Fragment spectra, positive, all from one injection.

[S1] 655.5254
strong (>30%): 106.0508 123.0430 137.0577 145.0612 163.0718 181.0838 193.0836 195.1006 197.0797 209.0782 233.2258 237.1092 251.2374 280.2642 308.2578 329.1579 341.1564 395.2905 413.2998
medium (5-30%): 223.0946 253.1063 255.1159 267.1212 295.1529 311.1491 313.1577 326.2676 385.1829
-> Likely formula C37H70N2O7 ([M+H]+, ion C37H71N2O7+). Estimated probability 0.74. Elutes at 10.2 min.
Peak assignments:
- 106.0508 C3H8NO3+
- 145.0612 C5H9N2O3+
- 163.0718 C5H11N2O4+
- 223.0946 C7H15N2O6+
- 233.2258 C17H29+
- 251.2374 C17H31O+
- 280.2642 C18H34NO+
- 308.2578 C19H34NO2+
- 311.1491 C16H23O6+
- 395.2905 C22H39N2O4+
- 413.2998 C22H41N2O5+
Chance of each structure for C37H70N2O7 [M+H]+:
- 39% CC(C)CCCCCCCCCCCC(=O)OC(CCCCCCCCCCCC(C)C)CC(=O)NCC(=O)NC(CO)C(=O)O
- 11% NAGlySer 15:0/17:0, CCCCCCCCCCCCCCC(=O)OC(CCCCCCCC)CCCCCCCC(=O)NCC(=O)NC(CO)C(=O)O
- 5% CCCC(C)CCCCCCCCCC(CC(=O)NCC(=O)NC(CO)C(=O)O)OC(=O)CCCCCCCCCCCC(C)C
- 45% other

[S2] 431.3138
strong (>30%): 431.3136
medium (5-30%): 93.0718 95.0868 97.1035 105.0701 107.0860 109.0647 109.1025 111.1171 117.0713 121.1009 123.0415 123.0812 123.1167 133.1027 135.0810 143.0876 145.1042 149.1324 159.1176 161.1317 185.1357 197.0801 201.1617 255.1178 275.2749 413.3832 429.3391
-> Small ions: 159.1176 C12H15+, 133.1027 C10H13+, 117.0713 C9H9+, 111.1171 C8H15+, 109.1025 C8H13+, 107.0860 C8H11+, 105.0701 C8H9+, 95.0868 C7H11+. Candidate ion formulas, none certain: C25H44NaO4+ 0.08. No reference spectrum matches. Elutes at 8.6 min.

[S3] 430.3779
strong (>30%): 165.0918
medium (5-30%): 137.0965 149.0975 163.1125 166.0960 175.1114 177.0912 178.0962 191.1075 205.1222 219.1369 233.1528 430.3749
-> Tentative composition C29H49O2+. Likely class: Prenol lipids. The selected precursor is its M+1 isotope peak. Estimated probability 0.87. Elutes at 9.8 min.

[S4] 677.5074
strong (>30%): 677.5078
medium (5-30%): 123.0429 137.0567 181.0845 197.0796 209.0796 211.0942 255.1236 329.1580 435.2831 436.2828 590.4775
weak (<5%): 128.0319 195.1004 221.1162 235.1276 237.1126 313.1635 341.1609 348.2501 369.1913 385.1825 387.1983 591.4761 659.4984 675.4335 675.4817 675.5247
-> Tentative composition C37H70N2NaO7+. This ion alone may not settle the call. Estimated probability 0.66. Elutes at 10.1 min.
Peak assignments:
- 128.0319 C3H7NNaO3+
- 221.1162 C11H18NaO3+
- 313.1635 C14H26NaO6+
- 329.1580 C14H26NaO7+
- 348.2501 C19H35NNaO3+
- 435.2831 C22H40N2NaO5+
- 659.4984 C37H68N2NaO6+ loss of H2O
- 677.5078 precursor

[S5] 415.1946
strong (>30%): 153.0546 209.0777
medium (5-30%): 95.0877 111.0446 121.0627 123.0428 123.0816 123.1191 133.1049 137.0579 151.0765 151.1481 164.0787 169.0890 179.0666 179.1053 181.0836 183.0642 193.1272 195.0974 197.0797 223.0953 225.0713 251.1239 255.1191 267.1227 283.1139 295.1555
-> No formula scored well. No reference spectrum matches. Elutes at 9.7 min.

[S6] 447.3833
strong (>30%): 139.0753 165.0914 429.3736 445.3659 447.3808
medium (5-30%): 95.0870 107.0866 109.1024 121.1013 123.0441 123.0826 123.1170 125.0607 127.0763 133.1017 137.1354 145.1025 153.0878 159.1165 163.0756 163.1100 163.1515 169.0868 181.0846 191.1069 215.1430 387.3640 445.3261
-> Composition C29H51O3+; not identified further. Estimated probability 1.00. Elutes at 8.7 min.
Peak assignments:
- 95.0870 C7H11+
- 107.0866 C8H11+
- 109.1024 C8H13+
- 121.1013 C9H13+
- 123.1170 C9H15+
- 125.0607 C7H9O2+
- 127.0763 C7H11O2+
- 133.1017 C10H13+
- 139.0753 C8H11O2+
- 145.1025 C11H13+
- 159.1165 C12H15+
- 163.0756 C10H11O2+
- 165.0914 C10H13O2+
- 169.0868 C9H13O3+
- 191.1069 C12H15O2+
- 215.1430 C15H19O+
- 387.3640 C27H47O+ loss of C2H4O2
- 429.3736 C29H49O2+ loss of H2O
- 447.3808 precursor

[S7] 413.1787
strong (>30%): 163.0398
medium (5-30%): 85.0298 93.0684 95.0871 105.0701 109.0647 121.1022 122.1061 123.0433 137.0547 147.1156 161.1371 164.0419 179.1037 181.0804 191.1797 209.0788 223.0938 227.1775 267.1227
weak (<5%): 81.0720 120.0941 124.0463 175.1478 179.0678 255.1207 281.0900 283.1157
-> Small ions: 121.1022 C9H13+, 105.0701 C8H9+, 95.0871 C7H11+, 85.0298 C4H5O2+. No formula scored well. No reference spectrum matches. Elutes at 7.2 min.

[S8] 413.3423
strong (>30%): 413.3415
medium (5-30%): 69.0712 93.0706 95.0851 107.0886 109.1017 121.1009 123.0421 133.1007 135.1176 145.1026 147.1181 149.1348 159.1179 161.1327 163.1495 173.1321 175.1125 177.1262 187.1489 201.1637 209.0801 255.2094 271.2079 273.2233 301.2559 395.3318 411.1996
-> Composition C28H45O2+; not identified further. Likely class: Steroids and steroid derivatives. Estimated probability 0.98. Elutes at 8.6 min.
Peak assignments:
- 69.0712 C5H9+
- 93.0706 C7H9+
- 95.0851 C7H11+
- 109.1017 C8H13+
- 121.1009 C9H13+
- 133.1007 C10H13+
- 135.1176 C10H15+
- 145.1026 C11H13+
- 147.1181 C11H15+
- 159.1179 C12H15+
- 161.1327 C12H17+
- 163.1495 C12H19+
- 173.1321 C13H17+
- 175.1125 C12H15O+
- 187.1489 C14H19+
- 201.1637 C15H21+
- 271.2079 C19H27O+
- 273.2233 C19H29O+
- 301.2559 C21H33O+
- 395.3318 C28H43O+ loss of H2O
- 413.3415 precursor
Chance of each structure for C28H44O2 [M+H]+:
- 7% 1alpha-hydroxyvitamin D2, C=C1C(=CC=C2CCCC3(C)C2CCC3C(C)C=CC(C)C(C)C)CC(O)CC1O
- 4% CC(=CC(=O)C(C)C1CCC2C3CC=C4CC(O)CCC4(C)C3CCC12C)C(C)C
- 3% C=C(C=CC(C)C1CCC2C3C(=O)CC4CC(O)CCC4(C)C3CCC12C)C(C)C
- 86% other

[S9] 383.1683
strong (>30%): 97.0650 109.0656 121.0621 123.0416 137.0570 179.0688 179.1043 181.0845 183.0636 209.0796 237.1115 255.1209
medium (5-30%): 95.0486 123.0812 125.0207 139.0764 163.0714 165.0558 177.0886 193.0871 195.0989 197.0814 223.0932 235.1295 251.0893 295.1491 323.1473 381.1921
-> Tentative composition C17H28NaO8+. Estimated probability 0.69. Elutes at 10.1 min.
Peak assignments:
- 95.0486 C6H7O+
- 97.0650 C6H9O+
- 109.0656 C7H9O+
- 123.0812 C8H11O+
- 125.0207 C4H6NaO3+
- 139.0764 C8H11O2+
- 165.0558 C9H9O3+
- 179.1043 C9H16NaO2+
- 251.0893 C11H16NaO5+
- 323.1473 C15H24NaO6+ loss of C2H4O2

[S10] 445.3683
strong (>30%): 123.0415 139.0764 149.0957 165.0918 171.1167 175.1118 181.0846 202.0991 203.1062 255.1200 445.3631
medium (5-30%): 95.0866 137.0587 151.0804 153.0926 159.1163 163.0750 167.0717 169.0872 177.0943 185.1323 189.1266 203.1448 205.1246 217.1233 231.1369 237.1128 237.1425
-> Tentative composition C29H49O3+. Likely class: Prenol lipids. Estimated probability 0.80. Elutes at 9.3 min.
Peak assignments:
- 95.0866 C7H11+
- 139.0764 C8H11O2+
- 149.0957 C10H13O+
- 153.0926 C9H13O2+
- 163.0750 C10H11O2+
- 165.0918 C10H13O2+
- 167.0717 C9H11O3+
- 169.0872 C9H13O3+
- 171.1167 C13H15+
- 175.1118 C12H15O+
- 185.1323 C14H17+
- 203.1062 C13H15O2+
- 203.1448 C14H19O+
- 205.1246 C13H17O2+
- 217.1233 C14H17O2+

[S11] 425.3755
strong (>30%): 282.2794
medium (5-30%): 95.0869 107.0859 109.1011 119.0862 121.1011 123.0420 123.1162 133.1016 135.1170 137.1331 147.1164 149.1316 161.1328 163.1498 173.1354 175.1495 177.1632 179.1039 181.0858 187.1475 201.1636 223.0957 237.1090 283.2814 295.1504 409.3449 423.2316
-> Tentative composition C30H49O+. A better scan would help confirm this. Much of the strong signal is not assigned to this ion. Elutes at 8.6 min.

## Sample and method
Source: Ceratotherium simum simum
Instrument: maXis
Preparation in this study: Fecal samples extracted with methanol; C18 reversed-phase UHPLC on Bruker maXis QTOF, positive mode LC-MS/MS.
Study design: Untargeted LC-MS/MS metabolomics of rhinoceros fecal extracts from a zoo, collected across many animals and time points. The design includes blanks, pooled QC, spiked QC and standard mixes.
This injection: extract: methanol; material: feces; method: C18 UHPLC, Bruker maXis QTOF, positive mode
Title: SD Zoo - Rhino fecal samples 2019 - QTOF
